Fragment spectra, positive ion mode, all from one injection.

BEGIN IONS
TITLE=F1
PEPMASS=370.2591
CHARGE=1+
81.0701 13 C6H9+
82.9892 7
88.0758 9
93.0699 11 C7H9+
95.0854 17 C7H11+
99.0806 8 C6H11O+
100.0756 19
109.1012 16 C8H13+
117.0545 11 C5H9O3+
121.1012 10 C9H13+
123.0797 7 C8H11O+
125.0965 7 C8H13O+
131.1068 87 C7H15O2+
175.1476 7 C13H19+
180.1001 20
207.1379 7 C13H19O2+
209.1172 28 C12H17O3+
213.0886 100
237.1122 62
269.1380 23 C14H21O5+
293.1750 19 C17H25O4+ (loss of C3H11NO)
317.2475 8
325.2019 28 C18H29O5+ (loss of C2H7N)
325.3300 19
329.2088 12
334.2355 23
335.1998 7
353.2117 9
END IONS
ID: Best ion formula, uncertain: C20H36NO5+. Confidence 0.88. Retention 10.2 min.

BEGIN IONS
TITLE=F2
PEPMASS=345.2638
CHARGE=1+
81.0701 25 C6H9+
85.1013 47 C6H13+
93.0700 22 C7H9+
95.0856 51 C7H11+
97.1012 12 C7H13+
107.0856 21 C8H11+
109.1013 12 C8H13+
113.0961 65 C7H13O+
121.1012 49 C9H13+
125.0963 15 C8H13O+
131.0855 13 C10H11+
139.1118 46 C9H15O+
147.1169 31 C11H15+
149.0962 21 C10H13O+
155.1067 15 C9H15O2+
157.1222 19 C9H17O2+
161.1325 13 C12H17+
165.1276 36 C11H17O+
167.1070 14 C10H15O2+
183.1379 19 C11H19O2+
185.1174 28 C10H17O3+
193.1220 13
217.1432 20 C11H21O4+
225.1479 12
259.2056 17 C18H27O+ (loss of CH10O4)
277.2164 100 C18H29O2+ (loss of CH8O3)
295.2266 38 C18H31O3+ (loss of CH6O2)
309.2428 63 C19H33O3+ (loss of 2 H2O)
END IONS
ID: A weak lead: FA 18:1;O3 methyl ester, C19H36O5, [M+H]+. Confidence 0.54. Retention 10.2 min.

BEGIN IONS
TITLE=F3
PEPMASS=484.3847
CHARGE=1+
83.0857 4 C6H11+
85.1014 24 C6H13+
89.0598 100 C4H9O2+
117.0909 5 C6H13O2+
133.0860 60 C6H13O3+
177.1123 14 C8H17O4+
229.2169 7 C14H29O2+
273.2429 6
327.2021 11 C14H31O8+
467.3578 16 C24H51O8+ (loss of NH3)
END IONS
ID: Tentatively CCCCCCCCCCOCCOCCOCCOCCOCCOCCOCCO or a related isomer (C24H50O8, [M+NH4]+). Confidence 0.66. Retention 10.4 min.
Chance of each structure for C24H50O8 [M+NH4]+: CCCCCCCCCCOCCOCCOCCOCCOCCOCCOCCO: 0.66; none of these: 0.34

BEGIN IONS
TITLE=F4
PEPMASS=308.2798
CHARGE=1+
85.1014 39 C6H13+
89.0599 81
98.9843 30
107.0706 5 C4H11O3+
133.0860 28
151.0967 100 C6H15O4+
266.1617 5
291.2533 36 C16H35O4+ (loss of NH3)
END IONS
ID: Tentatively 2-[2-(2-decoxyethoxy)ethoxy]ethanol, CCCCCCCCCCOCCOCCOCCO or a related isomer (C16H34O4, [M+NH4]+). Confidence 0.55. Retention 10.3 min.
Chance of each structure for C16H34O4 [M+NH4]+: 2-[2-(2-decoxyethoxy)ethoxy]ethanol, CCCCCCCCCCOCCOCCOCCO: 0.55; 2-[2-[2-(8-methylnonoxy)ethoxy]ethoxy]ethanol, CC(C)CCCCCCCOCCOCCOCCO: 0.11; none of these: 0.34

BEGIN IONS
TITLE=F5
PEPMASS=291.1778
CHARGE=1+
83.0857 4 C6H11+
89.0599 5
95.0858 2 C7H11+
97.1014 3 C7H13+
105.0700 2 C8H9+
109.1012 2 C8H13+
117.0547 9
147.1169 2 C11H15+
149.0421 3 C9H9S+
151.0581 2 C9H11S+
151.0963 2
153.0371 2 C8H9OS+
161.0421 7 C10H9S+
163.0578 5 C10H11S+
165.0731 2 C10H13S+
167.0529 2 C9H11OS+
175.0578 9 C11H11S+
177.0736 4 C11H13S+
189.0734 13 C12H13S+
191.0894 3 C12H15S+
203.0890 17 C13H15S+ (loss of C5H12O)
205.1053 2 C13H17S+ (loss of C5H10O)
217.1046 12 C14H17S+ (loss of C4H10O)
231.1200 7 C15H19S+ (loss of C3H8O)
245.1352 2 C16H21S+ (loss of C2H6O)
273.1859 2
273.2211 3
291.1776 100 C18H27OS+ precursor
END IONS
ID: Best ion formula, uncertain: C18H27OS+. Confidence 0.90. Retention 10.4 min.

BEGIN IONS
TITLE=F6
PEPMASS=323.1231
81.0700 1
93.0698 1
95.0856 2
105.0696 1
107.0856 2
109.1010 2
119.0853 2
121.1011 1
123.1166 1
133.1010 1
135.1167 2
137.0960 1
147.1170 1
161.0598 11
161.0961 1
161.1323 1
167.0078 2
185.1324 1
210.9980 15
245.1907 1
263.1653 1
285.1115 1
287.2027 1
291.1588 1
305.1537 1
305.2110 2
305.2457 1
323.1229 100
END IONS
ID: Small ions: 137.0960 C9H13O+, 135.1167 C10H15+, 133.1010 C10H13+, 123.1166 C9H15+, 121.1011 C9H13+, 119.0853 C9H11+, 109.1010 C8H13+, 107.0856 C8H11+, 105.0696 C8H9+, 95.0856 C7H11+, 93.0698 C7H9+, 81.0700 C6H9+. Candidate ion formulas, none certain: C11H25NaO7P+, score 0.14. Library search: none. Retention 10.2 min.

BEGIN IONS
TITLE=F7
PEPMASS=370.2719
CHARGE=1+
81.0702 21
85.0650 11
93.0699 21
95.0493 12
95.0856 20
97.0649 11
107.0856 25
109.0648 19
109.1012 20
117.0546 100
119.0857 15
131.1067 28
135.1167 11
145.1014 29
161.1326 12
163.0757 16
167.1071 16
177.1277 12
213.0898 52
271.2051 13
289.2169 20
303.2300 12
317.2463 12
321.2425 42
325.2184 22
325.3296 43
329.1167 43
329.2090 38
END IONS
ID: Small ions: 167.1071 C10H15O2+, 161.1326 C12H17+, 145.1014 C11H13+, 135.1167 C10H15+, 131.1067 C7H15O2+, 119.0857 C9H11+, 117.0546 C5H9O3+, 109.1012 C8H13+, 109.0648 C7H9O+, 107.0856 C8H11+, 97.0649 C6H9O+, 95.0856 C7H11+, 95.0493 C6H7O+, 93.0699 C7H9+, 85.0650 C5H9O+, 81.0702 C6H9+. No confident formula. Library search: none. Retention 10.2 min.

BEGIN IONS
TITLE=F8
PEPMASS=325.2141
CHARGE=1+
81.0702 6 C6H9+
82.9895 9 H4O3P+
83.0857 4 C6H11+
85.0649 8 C5H9O+
93.0703 5 C7H9+
95.0855 11 C7H11+
105.0702 4 C8H9+
107.0857 7 C8H11+
109.1009 8 C8H13+
119.0859 4 C9H11+
121.1012 7 C9H13+
123.0207 6 C3H8O3P+
131.1068 100 C7H15O2+
133.1013 5 C10H13+
135.1167 5 C10H15+
147.1171 5 C11H15+
209.1166 13
213.0888 83 C7H18O5P+
237.1124 16
279.1743 6
307.1696 8
END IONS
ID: Best ion formula, uncertain: C15H34O5P+. A better scan would help confirm this. Confidence 0.74. Retention 10.2 min.

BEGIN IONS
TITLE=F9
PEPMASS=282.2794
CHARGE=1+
81.0701 43 C6H9+
83.0858 59 C6H11+
85.1012 11 C6H13+
91.0540 12 C7H7+
93.0699 19 C7H9+
95.0855 49 C7H11+
97.0647 15 C6H9O+
97.1013 48 C7H13+
100.0756 14 C5H10NO+
107.0856 23 C8H11+
109.1012 31 C8H13+
111.0804 12 C7H11O+
111.1172 27 C8H15+
114.0913 22 C6H12NO+
121.1012 30 C9H13+
123.1166 21 C9H15+
128.1068 12 C7H14NO+
135.1169 27 C10H15+
149.1327 21 C11H17+
163.1481 15
203.1796 18
209.0959 15
232.2142 19
247.2424 36 C18H31+ (loss of H2O + NH3)
250.1217 11
265.2164 18
265.2525 36 C18H33O+ (loss of NH3)
282.2791 100 C18H36NO+ precursor
END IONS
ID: A weak lead: FA 18:1 amide, C18H35NO, [M+H]+. Confidence 0.62. Retention 10.3 min.

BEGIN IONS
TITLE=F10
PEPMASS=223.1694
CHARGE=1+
81.0700 3 C6H9+
93.0698 2 C7H9+
95.0855 4 C7H11+
97.0646 2 C6H9O+
107.0854 3 C8H11+
119.0858 2 C9H11+
121.1011 4 C9H13+
123.0802 2 C8H11O+
123.1169 2 C9H15+
125.0596 2 C7H9O2+ (loss of C7H14)
135.1169 2 C10H15+ (loss of C4H8O2)
137.0596 2 C8H9O2+ (loss of C6H14)
137.0959 2 C9H13O+ (loss of C5H10O)
145.1020 2 C11H13+ (loss of C3H10O2)
147.1170 2 C11H15+ (loss of C3H8O2)
149.0237 17
151.0756 2 C9H11O2+ (loss of C5H12)
152.0833 10 C9H12O2+•
153.0911 3 C9H13O2+ (loss of C5H10)
163.1115 3 C11H15O+ (loss of C3H8O)
163.1479 2 C12H19+ (loss of C2H4O2)
177.0545 5
177.1640 4 C13H21+ (loss of CH2O2)
187.1476 3 C14H19+ (loss of 2 H2O)
195.1172 2
205.1233 2
205.1589 8 C14H21O+ (loss of H2O)
223.1694 100 C14H23O2+ precursor
END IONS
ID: C14H23O2+; most likely C14H22O2 as [M+H]+. No structure assigned. Confidence 0.96. Retention 10.1 min.

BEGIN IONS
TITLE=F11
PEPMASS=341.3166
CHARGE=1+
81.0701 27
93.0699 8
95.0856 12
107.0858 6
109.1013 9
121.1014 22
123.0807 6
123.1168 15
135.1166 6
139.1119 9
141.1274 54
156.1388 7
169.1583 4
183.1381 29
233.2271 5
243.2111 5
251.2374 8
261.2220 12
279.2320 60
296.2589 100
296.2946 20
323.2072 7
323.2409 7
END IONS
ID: Mass differences fit CH3NO to 296.2946, C2H7N to 296.2589. Small ions: 156.1388 C9H18NO+, 141.1274 C9H17O+, 139.1119 C9H15O+, 135.1166 C10H15+, 123.1168 C9H15+, 123.0807 C8H11O+, 121.1014 C9H13+, 109.1013 C8H13+, 107.0858 C8H11+, 95.0856 C7H11+, 93.0699 C7H9+, 81.0701 C6H9+. Candidate ion formulas, none certain: C20H41N2O2+, score 0.50. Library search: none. Retention 10.3 min.

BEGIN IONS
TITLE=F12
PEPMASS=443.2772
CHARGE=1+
103.0754 100 C5H11O2+
131.1068 34 C7H15O2+
201.0523 71 C5H14O6P+
385.1784 6
END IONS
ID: Best ion formula, uncertain: C20H44O8P+. Confidence 0.54. Retention 10.2 min.

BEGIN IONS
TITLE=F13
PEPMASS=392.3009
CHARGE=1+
103.0754 4 C5H11O2+
109.1013 6 C8H13+
113.0598 7 C6H9O2+
127.0754 10 C7H11O2+
137.0961 4 C9H13O+
199.1329 100 C11H19O3+
199.1700 5 C12H23O2+
236.9908 5
275.1850 11 C14H27O5+
311.2224 6 C18H31O4+ (loss of C2H11NO2)
END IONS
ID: Best ion formula, uncertain: C20H42NO6+. Confidence 0.85. Retention 10.4 min.

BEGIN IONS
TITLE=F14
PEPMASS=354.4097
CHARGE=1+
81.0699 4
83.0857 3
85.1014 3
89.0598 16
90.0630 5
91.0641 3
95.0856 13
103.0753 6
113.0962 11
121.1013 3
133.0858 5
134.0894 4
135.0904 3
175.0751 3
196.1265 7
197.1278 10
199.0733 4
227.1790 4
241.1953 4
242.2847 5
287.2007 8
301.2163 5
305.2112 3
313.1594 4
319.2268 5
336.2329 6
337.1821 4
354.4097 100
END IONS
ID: Small ions: 133.0858 C6H13O3+, 121.1013 C9H13+, 113.0962 C7H13O+, 103.0753 C5H11O2+, 95.0856 C7H11+, 89.0598 C4H9O2+, 85.1014 C6H13+, 83.0857 C6H11+, 81.0699 C6H9+. No confident formula. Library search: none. Retention 10.4 min.

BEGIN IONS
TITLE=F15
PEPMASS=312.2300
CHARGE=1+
81.0702 5 C6H9+
95.0855 4 C7H11+
98.9843 100 H4O4P+
109.1010 5 C8H13+
155.0467 19 C4H12O4P+
211.1098 15 C8H20O4P+
239.1493 4
259.2065 5
267.1720 12 C12H28O4P+ (loss of C2H7N)
277.2167 17
295.2278 4
312.2328 10 C14H35NO4P+ precursor
END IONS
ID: Best ion formula, uncertain: C14H35NO4P+. Confidence 0.51. Retention 10.3 min.

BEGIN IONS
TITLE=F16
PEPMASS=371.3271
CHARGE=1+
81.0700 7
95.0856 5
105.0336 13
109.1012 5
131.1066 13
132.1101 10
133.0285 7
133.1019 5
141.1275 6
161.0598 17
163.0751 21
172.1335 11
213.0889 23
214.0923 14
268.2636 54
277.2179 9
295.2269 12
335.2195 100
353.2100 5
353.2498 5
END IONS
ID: Best ion formula, uncertain: C21H43N2O3+. A better scan would help confirm this. Retention 10.1 min.

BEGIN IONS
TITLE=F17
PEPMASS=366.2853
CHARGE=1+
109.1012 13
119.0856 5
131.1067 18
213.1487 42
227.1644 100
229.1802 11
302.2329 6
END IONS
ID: Small ions: 131.1067 C7H15O2+, 109.1012 C8H13+. Candidate ion formulas, none certain: C18H40NO6+, score 0.10. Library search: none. Retention 10.2 min.

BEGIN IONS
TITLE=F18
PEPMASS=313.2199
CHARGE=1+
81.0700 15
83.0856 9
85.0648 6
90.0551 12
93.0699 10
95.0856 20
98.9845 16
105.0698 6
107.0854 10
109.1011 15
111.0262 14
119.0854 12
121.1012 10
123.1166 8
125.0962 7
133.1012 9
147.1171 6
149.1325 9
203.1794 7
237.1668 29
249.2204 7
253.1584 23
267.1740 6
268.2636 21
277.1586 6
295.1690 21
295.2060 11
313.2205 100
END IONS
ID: Small ions: 149.1325 C11H17+, 125.0962 C8H13O+, 123.1166 C9H15+, 121.1012 C9H13+, 109.1011 C8H13+, 107.0854 C8H11+, 105.0698 C8H9+, 95.0856 C7H11+, 93.0699 C7H9+, 90.0551 C3H8NO2+, 85.0648 C5H9O+, 83.0856 C6H11+, 81.0700 C6H9+. No confident formula. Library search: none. Retention 10.3 min.

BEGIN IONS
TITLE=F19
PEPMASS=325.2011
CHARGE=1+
111.0441 5 C6H7O2+
131.1067 7 C7H15O2+
153.0548 6 C8H9O3+
181.0497 5 C9H9O4+
191.1067 5 C12H15O2+
209.1174 91 C12H17O3+
213.0888 4
237.1124 100 C13H17O4+ (loss of C5H12O)
269.1385 23 C14H21O5+ (loss of C4H8)
293.1751 11 C17H25O4+ (loss of CH4O)
325.2013 4 C18H29O5+ precursor
END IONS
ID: C18H29O5+; most likely C18H28O5 as [M+H]+. No structure assigned. Confidence 0.84. Retention 10.2 min.

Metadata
Source given for the study: environmental samples
Mass spectrometer: Q Exactive
Material: reef water dissolved organic matter
Setting: coral reef
Data set: Moorea2021 Diel PearlJam Recharge
MassIVE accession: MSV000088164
